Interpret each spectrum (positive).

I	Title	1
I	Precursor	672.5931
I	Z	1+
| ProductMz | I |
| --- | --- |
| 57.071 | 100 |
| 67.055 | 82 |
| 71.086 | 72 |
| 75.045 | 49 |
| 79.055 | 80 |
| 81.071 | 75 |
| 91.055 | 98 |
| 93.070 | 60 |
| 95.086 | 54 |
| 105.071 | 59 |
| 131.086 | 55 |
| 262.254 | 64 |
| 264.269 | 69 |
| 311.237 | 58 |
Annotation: Tentative composition C43H78NO4+. Another ion of the same compound would help confirm this. Confidence 0.89. Elutes at 7.4 min. CE 40.
Peak formulas, by exact mass: m/z 57.071 C4H9+ | m/z 67.055 C5H7+ | m/z 71.086 C5H11+ | m/z 75.045 C3H7O2+ | m/z 79.055 C6H7+ | m/z 81.071 C6H9+ | m/z 91.055 C7H7+ | m/z 93.070 C7H9+ | m/z 95.086 C7H11+ | m/z 105.071 C8H9+ | m/z 131.086 C10H11+ | m/z 262.254 C18H32N+

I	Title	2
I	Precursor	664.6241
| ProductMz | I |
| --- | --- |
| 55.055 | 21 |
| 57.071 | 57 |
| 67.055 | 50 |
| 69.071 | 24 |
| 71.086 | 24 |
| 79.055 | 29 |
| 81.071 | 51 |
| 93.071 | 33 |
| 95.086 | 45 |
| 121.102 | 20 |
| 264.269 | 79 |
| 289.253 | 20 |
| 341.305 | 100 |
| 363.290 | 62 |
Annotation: Tentative composition C42H82NO4+. The call may need more than this one scan. Confidence 0.75. The spectrum may be mixed. Elutes at 7.4 min. CE 40.
Peak formulas, by exact mass: m/z 55.055 C4H7+ | m/z 57.071 C4H9+ | m/z 67.055 C5H7+ | m/z 69.071 C5H9+ | m/z 71.086 C5H11+ | m/z 79.055 C6H7+ | m/z 81.071 C6H9+ | m/z 93.071 C7H9+ | m/z 95.086 C7H11+ | m/z 121.102 C9H13+

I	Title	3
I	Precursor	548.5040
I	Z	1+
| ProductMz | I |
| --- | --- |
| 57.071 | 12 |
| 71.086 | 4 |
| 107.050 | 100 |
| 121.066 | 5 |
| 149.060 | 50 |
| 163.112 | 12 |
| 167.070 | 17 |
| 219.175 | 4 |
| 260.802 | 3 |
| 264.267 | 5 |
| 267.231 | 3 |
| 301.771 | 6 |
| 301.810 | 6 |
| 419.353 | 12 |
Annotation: [M+NH4]+ of C35H62O3; probably Irganox 1076, CCCCCCCCCCCCCCCCCCOC(=O)CCc1cc(C(C)(C)C)c(O)c(C(C)(C)C)c1 or a near isomer. Likely class: Fatty Acyls. Confidence 0.81. Elutes at 7.4 min. CE 40.
Peak formulas, by exact mass: m/z 57.071 C4H9+ | m/z 71.086 C5H11+ | m/z 107.050 C7H7O+ | m/z 121.066 C8H9O+ | m/z 149.060 C9H9O2+ | m/z 163.112 C11H15O+
Possible structures for C35H62O3 [M+NH4]+ (probability): Irganox 1076, CCCCCCCCCCCCCCCCCCOC(=O)CCc1cc(C(C)(C)C)c(O)c(C(C)(C)C)c1 (0.81) | none of these (0.19)

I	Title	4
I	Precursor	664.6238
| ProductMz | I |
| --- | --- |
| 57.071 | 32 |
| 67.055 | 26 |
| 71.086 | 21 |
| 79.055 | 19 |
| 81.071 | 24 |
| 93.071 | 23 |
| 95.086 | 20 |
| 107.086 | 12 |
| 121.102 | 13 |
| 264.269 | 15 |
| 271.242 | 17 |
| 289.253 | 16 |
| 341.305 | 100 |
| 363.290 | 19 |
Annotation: Composition C42H82NO4+; not identified further. A better scan would help confirm this. Confidence 0.97. The spectrum may be mixed. Elutes at 7.5 min. CE 40.
Peak formulas, by exact mass: m/z 57.071 C4H9+ | m/z 67.055 C5H7+ | m/z 71.086 C5H11+ | m/z 79.055 C6H7+ | m/z 81.071 C6H9+ | m/z 93.071 C7H9+ | m/z 95.086 C7H11+ | m/z 107.086 C8H11+ | m/z 121.102 C9H13+

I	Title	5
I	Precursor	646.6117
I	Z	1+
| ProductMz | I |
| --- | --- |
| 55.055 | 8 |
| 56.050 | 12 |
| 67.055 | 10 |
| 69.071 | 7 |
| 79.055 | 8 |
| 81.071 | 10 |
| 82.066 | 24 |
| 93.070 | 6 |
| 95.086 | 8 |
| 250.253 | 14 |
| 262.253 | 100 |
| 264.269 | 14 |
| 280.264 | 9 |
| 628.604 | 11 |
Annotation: Composition C42H80NO3+; not identified further. Elutes at 7.6 min. CE 40.

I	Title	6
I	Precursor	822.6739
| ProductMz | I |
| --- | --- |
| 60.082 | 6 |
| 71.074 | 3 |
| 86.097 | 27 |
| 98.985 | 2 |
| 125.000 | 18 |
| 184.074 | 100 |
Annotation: Low-mass fragments fit 86.097 C5H12N+, 60.082 C3H10N+. Elutes at 7.4 min. CE 40.

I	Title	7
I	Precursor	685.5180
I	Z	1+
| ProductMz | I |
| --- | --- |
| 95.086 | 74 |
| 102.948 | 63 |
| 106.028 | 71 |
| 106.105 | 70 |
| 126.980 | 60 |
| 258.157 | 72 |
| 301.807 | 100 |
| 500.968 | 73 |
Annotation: Tentative composition C39H74O7P+. A better scan would help confirm this. Much of the strong signal is not assigned to this ion. Elutes at 7.6 min. CE 40.

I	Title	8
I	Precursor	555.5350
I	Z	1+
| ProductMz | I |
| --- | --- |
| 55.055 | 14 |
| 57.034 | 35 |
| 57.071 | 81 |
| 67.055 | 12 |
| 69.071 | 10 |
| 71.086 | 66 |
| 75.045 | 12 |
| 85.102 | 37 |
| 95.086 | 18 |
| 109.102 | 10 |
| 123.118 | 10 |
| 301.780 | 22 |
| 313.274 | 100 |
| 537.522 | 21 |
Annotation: Composition C35H71O4+; not identified further. Likely class: Glycerolipids. Confidence 1.00. Elutes at 7.7 min. CE 40.
Peak formulas, by exact mass: m/z 55.055 C4H7+ | m/z 57.034 C3H5O+ | m/z 57.071 C4H9+ | m/z 67.055 C5H7+ | m/z 69.071 C5H9+ | m/z 71.086 C5H11+ | m/z 75.045 C3H7O2+ | m/z 85.102 C6H13+ | m/z 95.086 C7H11+ | m/z 109.102 C8H13+ | m/z 123.118 C9H15+

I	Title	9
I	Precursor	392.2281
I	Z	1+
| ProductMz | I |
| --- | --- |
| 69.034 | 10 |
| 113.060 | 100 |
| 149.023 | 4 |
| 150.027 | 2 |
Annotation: [M+NH4]+ of C18H30O8; best candidate, uncertain: C=C(C)C(=O)OCCOCCOCCOCCOCCOC(=O)C(=C)C. Confidence 0.68. Elutes at 7.4 min. CE 40.
Peak formulas, by exact mass: m/z 69.034 C4H5O+ | m/z 113.060 C6H9O2+ | m/z 149.023 C8H5O3+
Possible structures for C18H30O8 [M+NH4]+ (probability): C=C(C)C(=O)OCCOCCOCCOCCOCCOC(=O)C(=C)C (0.68) | none of these (0.32)

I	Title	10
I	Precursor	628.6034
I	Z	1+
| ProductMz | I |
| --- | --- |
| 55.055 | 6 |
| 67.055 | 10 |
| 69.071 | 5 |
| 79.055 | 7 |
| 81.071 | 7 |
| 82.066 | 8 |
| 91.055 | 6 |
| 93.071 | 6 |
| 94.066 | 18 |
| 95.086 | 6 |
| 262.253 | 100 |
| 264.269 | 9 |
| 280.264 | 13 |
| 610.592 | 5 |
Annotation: Composition C42H78NO2+; not identified further. Elutes at 7.3 min. CE 40.

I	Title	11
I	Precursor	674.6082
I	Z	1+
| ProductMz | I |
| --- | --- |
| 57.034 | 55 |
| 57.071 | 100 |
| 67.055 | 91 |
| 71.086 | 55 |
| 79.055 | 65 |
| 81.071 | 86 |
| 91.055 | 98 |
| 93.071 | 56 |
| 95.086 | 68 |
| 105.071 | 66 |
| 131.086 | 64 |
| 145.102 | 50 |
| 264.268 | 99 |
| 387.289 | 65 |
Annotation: Low-mass fragments fit 145.102 C11H13+, 131.086 C10H11+, 105.071 C8H9+, 95.086 C7H11+, 93.071 C7H9+, 91.055 C7H7+, 81.071 C6H9+, 79.055 C6H7+, 71.086 C5H11+, 67.055 C5H7+. Possible markers: 91.055 (benzyl or tropylium). Elutes at 7.6 min. CE 40.

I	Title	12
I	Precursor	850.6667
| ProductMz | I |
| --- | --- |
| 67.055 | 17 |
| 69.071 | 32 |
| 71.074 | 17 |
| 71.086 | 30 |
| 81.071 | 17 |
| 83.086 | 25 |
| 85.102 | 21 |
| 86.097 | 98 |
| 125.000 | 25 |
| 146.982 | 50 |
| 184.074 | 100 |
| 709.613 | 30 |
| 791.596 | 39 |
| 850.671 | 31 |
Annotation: Tentative composition C48H94NNaO7P+. Likely class: Glycerophospholipids. Confidence 0.78. Elutes at 7.4 min. CE 40.
Peak formulas, by exact mass: m/z 67.055 C5H7+ | m/z 69.071 C5H9+ | m/z 71.086 C5H11+ | m/z 81.071 C6H9+ | m/z 83.086 C6H11+ | m/z 85.102 C6H13+ | m/z 86.097 C5H12N+ | m/z 146.982 C2H5NaO4P+ | m/z 791.596 C45H85NaO7P+ (C3H9N lost) | m/z 850.671 precursor

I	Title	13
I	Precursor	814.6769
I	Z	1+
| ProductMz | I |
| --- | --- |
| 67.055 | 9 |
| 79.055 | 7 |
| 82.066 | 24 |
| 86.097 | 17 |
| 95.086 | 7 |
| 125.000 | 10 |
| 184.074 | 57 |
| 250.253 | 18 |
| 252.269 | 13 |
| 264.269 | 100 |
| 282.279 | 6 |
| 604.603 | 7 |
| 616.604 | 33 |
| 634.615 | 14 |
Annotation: Low-mass fragments fit 95.086 C7H11+, 86.097 C5H12N+, 82.066 C5H8N+, 79.055 C6H7+, 67.055 C5H7+. Elutes at 7.4 min. CE 40.

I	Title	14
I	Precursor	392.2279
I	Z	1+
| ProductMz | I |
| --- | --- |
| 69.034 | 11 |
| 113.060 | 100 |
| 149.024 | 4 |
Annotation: [M+NH4]+ of C18H30O8; best candidate, uncertain: C=C(C)C(=O)OCCOCCOCCOCCOCCOC(=O)C(=C)C. Confidence 0.68. Elutes at 7.5 min. CE 40.
Peak formulas, by exact mass: m/z 69.034 C4H5O+ | m/z 113.060 C6H9O2+ | m/z 149.024 C8H5O3+
Possible structures for C18H30O8 [M+NH4]+ (probability): C=C(C)C(=O)OCCOCCOCCOCCOCCOC(=O)C(=C)C (0.68) | none of these (0.32)

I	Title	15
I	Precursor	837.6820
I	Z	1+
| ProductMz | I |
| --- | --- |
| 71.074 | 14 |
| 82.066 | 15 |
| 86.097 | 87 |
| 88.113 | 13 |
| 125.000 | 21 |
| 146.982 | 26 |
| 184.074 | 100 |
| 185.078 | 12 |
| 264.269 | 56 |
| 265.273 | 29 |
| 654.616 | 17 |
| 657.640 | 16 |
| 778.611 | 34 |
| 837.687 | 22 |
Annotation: Tentative composition C47H95N2NaO6P+. A better scan would help confirm this. Confidence 0.86. Elutes at 7.6 min. CE 40.
Peak formulas, by exact mass: m/z 82.066 C5H8N+ | m/z 86.097 C5H12N+ | m/z 88.113 C5H14N+ | m/z 146.982 C2H5NaO4P+ | m/z 264.269 C16H35NNa+ | m/z 778.611 C44H86NNaO6P+ (C3H9N lost) | m/z 837.687 precursor

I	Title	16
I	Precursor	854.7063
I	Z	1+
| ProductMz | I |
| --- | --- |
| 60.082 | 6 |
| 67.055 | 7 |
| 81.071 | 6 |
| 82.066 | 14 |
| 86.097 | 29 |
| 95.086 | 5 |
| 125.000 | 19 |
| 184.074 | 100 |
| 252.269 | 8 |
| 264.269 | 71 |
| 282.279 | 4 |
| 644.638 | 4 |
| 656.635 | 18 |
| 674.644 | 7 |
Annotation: Low-mass fragments fit 86.097 C5H12N+, 82.066 C5H8N+, 81.071 C6H9+, 67.055 C5H7+. Elutes at 7.6 min. CE 40.

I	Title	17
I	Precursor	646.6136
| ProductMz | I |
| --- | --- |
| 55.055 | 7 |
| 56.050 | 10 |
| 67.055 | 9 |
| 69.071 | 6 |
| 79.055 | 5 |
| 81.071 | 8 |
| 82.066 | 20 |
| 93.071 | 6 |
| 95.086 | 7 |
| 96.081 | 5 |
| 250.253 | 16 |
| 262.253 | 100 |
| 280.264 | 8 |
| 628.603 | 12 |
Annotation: Composition C42H80NO3+; not identified further. Elutes at 7.6 min. CE 40.

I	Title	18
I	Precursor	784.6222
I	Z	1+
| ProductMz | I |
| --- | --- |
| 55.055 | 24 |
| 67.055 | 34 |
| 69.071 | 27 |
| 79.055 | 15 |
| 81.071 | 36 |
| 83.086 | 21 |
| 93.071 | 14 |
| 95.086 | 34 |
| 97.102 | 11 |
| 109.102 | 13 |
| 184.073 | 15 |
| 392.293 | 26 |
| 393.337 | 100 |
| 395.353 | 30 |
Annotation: Composition C45H87NO7P+; not identified further. Confidence 0.99. Elutes at 7.6 min. CE 40.
Peak formulas, by exact mass: m/z 55.055 C4H7+ | m/z 67.055 C5H7+ | m/z 69.071 C5H9+ | m/z 79.055 C6H7+ | m/z 81.071 C6H9+ | m/z 83.086 C6H11+ | m/z 93.071 C7H9+ | m/z 95.086 C7H11+ | m/z 97.102 C7H13+ | m/z 109.102 C8H13+ | m/z 184.073 C9H12O4+•

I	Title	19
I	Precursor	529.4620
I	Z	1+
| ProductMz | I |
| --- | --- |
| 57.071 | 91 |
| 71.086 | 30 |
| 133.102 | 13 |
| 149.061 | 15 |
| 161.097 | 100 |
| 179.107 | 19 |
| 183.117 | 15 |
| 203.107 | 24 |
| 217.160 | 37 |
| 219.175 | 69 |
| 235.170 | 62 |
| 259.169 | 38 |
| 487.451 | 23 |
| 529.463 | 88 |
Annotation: Tentative composition C35H61O3+. Confidence 0.69. Elutes at 7.4 min. CE 40.
Peak formulas, by exact mass: m/z 57.071 C4H9+ | m/z 71.086 C5H11+ | m/z 133.102 C10H13+ | m/z 149.061 C9H9O2+ | m/z 161.097 C11H13O+ | m/z 179.107 C11H15O2+ | m/z 183.117 C14H15+ | m/z 203.107 C13H15O2+ | m/z 217.160 C15H21O+ | m/z 219.175 C15H23O+ | m/z 529.463 precursor
Possible structures (probability): CCCCCCCCCCCCCCCCCCOC(=O)CC(O)c1cc(C(C)(C)C)c(O)c(C(C)(C)C)c1 as [M+H-H2O]+ (0.30) | CCCCCCCCCCCCCCCCCCOC(=O)C=Cc1cc(C(C)(C)C)c(O)c(C(C)(C)C)c1 as [M+H]+ (0.12) | none of these (0.58)

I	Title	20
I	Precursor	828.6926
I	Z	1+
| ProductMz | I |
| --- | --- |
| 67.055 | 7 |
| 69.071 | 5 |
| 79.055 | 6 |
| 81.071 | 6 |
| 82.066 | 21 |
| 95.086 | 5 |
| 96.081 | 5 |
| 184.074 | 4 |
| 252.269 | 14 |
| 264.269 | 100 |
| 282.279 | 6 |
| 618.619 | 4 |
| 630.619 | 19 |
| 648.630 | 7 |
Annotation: Composition C48H94NO9+; not identified further. Elutes at 7.7 min. CE 40.

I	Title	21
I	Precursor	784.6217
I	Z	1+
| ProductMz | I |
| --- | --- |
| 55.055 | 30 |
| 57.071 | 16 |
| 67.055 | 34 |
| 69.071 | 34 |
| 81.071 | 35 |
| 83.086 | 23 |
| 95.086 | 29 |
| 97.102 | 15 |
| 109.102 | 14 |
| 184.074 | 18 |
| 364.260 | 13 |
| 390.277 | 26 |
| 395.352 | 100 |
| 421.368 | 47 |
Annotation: Composition C45H87NO7P+; not identified further. Likely class: Glycerophospholipids. Confidence 0.97. Elutes at 7.5 min. CE 40.
Peak formulas, by exact mass: m/z 55.055 C4H7+ | m/z 57.071 C4H9+ | m/z 67.055 C5H7+ | m/z 69.071 C5H9+ | m/z 81.071 C6H9+ | m/z 83.086 C6H11+ | m/z 95.086 C7H11+ | m/z 97.102 C7H13+ | m/z 109.102 C8H13+ | m/z 184.074 C5H15NO4P+

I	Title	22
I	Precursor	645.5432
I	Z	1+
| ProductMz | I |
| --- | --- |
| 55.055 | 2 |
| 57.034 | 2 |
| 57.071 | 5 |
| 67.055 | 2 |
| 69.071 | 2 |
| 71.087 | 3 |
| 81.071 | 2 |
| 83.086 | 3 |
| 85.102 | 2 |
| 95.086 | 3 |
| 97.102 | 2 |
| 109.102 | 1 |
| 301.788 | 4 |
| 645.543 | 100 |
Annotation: Tentative composition C39H74NaO5+. Elutes at 7.7 min. CE 40.
Peak formulas, by exact mass: m/z 55.055 C4H7+ | m/z 57.034 C3H5O+ | m/z 57.071 C4H9+ | m/z 67.055 C5H7+ | m/z 69.071 C5H9+ | m/z 71.087 C5H11+ | m/z 81.071 C6H9+ | m/z 83.086 C6H11+ | m/z 85.102 C6H13+ | m/z 95.086 C7H11+ | m/z 97.102 C7H13+ | m/z 109.102 C8H13+ | m/z 645.543 precursor

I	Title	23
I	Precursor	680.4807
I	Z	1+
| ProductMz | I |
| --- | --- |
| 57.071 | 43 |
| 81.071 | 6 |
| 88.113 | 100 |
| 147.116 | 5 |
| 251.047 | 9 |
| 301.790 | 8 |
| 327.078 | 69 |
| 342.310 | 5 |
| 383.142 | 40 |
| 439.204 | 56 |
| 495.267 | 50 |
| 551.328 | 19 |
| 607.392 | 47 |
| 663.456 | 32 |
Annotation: Tentative composition C42H67NO4P+. Elutes at 7.7 min. CE 40.

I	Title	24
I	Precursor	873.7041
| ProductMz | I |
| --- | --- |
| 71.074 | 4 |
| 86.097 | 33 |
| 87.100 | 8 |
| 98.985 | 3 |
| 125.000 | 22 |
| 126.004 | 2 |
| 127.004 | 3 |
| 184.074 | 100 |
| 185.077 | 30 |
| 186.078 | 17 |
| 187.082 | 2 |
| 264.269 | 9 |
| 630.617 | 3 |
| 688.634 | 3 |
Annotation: Tentative composition C49H98N2O8P+. Elutes at 7.6 min. CE 40.
Peak formulas, by exact mass: m/z 86.097 C5H12N+ | m/z 125.000 C2H6O4P+ | m/z 184.074 C5H15NO4P+

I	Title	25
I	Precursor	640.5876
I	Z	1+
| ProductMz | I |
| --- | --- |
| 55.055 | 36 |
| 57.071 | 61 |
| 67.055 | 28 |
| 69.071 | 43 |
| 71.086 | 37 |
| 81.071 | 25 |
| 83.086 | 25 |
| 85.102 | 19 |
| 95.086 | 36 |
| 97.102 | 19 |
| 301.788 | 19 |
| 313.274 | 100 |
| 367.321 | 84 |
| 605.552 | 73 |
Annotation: Composition C39H78NO5+; not identified further. Likely class: Glycerolipids. Confidence 1.00. Elutes at 7.6 min. CE 40.
Peak formulas, by exact mass: m/z 55.055 C4H7+ | m/z 57.071 C4H9+ | m/z 67.055 C5H7+ | m/z 69.071 C5H9+ | m/z 71.086 C5H11+ | m/z 81.071 C6H9+ | m/z 83.086 C6H11+ | m/z 85.102 C6H13+ | m/z 95.086 C7H11+ | m/z 97.102 C7H13+

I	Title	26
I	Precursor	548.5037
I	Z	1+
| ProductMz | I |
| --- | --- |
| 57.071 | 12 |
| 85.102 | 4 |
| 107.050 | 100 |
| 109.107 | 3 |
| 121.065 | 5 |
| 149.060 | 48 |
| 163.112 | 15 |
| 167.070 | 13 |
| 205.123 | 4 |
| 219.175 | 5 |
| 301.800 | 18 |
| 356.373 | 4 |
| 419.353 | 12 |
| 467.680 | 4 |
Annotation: [M+NH4]+ of C35H62O3; probably Irganox 1076, CCCCCCCCCCCCCCCCCCOC(=O)CCc1cc(C(C)(C)C)c(O)c(C(C)(C)C)c1 or a near isomer. Likely class: Fatty Acyls. Confidence 0.77. Elutes at 7.5 min. CE 40.
Peak formulas, by exact mass: m/z 57.071 C4H9+ | m/z 85.102 C6H13+ | m/z 107.050 C7H7O+ | m/z 121.065 C8H9O+ | m/z 149.060 C9H9O2+ | m/z 163.112 C11H15O+ | m/z 167.070 C9H11O3+ | m/z 205.123 C13H17O2+
Possible structures for C35H62O3 [M+NH4]+ (probability): Irganox 1076, CCCCCCCCCCCCCCCCCCOC(=O)CCc1cc(C(C)(C)C)c(O)c(C(C)(C)C)c1 (0.77) | none of these (0.23)

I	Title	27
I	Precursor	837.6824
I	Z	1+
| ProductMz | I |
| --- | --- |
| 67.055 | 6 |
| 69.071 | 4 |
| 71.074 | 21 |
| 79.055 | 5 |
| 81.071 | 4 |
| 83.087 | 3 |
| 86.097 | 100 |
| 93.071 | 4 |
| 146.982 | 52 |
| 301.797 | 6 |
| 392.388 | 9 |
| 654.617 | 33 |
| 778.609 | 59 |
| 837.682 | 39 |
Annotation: Ion C47H95N2NaO6P+, likely [M+Na]+ of C47H95N2O6P; structure open. Likely class: Sphingolipids. Confidence 0.84. Elutes at 7.5 min. CE 40.
Peak formulas, by exact mass: m/z 67.055 C5H7+ | m/z 69.071 C5H9+ | m/z 79.055 C6H7+ | m/z 81.071 C6H9+ | m/z 86.097 C5H12N+ | m/z 93.071 C7H9+ | m/z 146.982 C2H5NaO4P+ | m/z 392.388 C24H51NNaO+ | m/z 837.682 precursor

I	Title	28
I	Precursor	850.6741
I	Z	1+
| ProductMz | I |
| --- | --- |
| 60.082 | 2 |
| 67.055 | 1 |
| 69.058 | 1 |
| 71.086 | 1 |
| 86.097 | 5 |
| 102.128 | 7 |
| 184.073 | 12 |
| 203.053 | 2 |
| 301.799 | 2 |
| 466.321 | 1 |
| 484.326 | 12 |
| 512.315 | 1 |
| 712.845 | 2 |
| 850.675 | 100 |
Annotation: Low-mass fragments fit 102.128 C6H16N+, 86.097 C5H12N+, 71.086 C5H11+, 67.055 C5H7+. Elutes at 7.6 min. CE 40.

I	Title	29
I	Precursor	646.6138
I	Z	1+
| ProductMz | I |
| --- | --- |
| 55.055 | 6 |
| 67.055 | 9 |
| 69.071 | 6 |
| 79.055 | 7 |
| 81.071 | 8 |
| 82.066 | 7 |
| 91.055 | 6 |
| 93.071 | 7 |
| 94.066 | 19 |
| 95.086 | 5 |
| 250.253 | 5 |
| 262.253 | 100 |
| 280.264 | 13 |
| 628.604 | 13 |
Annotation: Composition C42H80NO3+; not identified further. Elutes at 7.4 min. CE 40.

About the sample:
Species: Homo sapiens
Mass spectrometer: Thermo Q Exactive HF hybrid Orbitrap
Treatment: mock infection (DMEM only)
Strain: A549
Time: 4 days
Material: A549 cells
Title: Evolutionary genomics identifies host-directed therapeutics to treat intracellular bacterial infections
